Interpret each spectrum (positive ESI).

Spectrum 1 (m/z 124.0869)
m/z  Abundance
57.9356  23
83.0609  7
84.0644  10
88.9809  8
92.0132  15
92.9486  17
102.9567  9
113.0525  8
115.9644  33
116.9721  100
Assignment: Reads as inorganic or metal-containing ion. Confidence 0.80. tR 3009 s.

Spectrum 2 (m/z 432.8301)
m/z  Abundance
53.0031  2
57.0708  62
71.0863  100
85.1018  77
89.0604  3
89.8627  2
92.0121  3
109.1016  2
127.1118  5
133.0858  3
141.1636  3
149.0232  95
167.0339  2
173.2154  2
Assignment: Fragments with one fitting formula: 127.1118 C8H15O+, 85.1018 C6H13+. tR 2670 s.

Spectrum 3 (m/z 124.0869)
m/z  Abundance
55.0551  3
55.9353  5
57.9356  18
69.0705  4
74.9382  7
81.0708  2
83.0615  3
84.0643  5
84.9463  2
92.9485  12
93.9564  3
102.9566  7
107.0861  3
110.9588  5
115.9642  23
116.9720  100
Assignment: Reads as inorganic or metal-containing ion. Confidence 0.80. tR 2764 s.

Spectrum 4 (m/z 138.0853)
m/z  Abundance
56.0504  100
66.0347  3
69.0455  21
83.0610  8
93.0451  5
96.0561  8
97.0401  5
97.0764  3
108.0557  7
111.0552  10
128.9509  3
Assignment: No annotation. tR 3291 s.

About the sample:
Acquired on: Q Exactive
Method: iterative inclusion list acquisition
Material: sewage sludge
Title: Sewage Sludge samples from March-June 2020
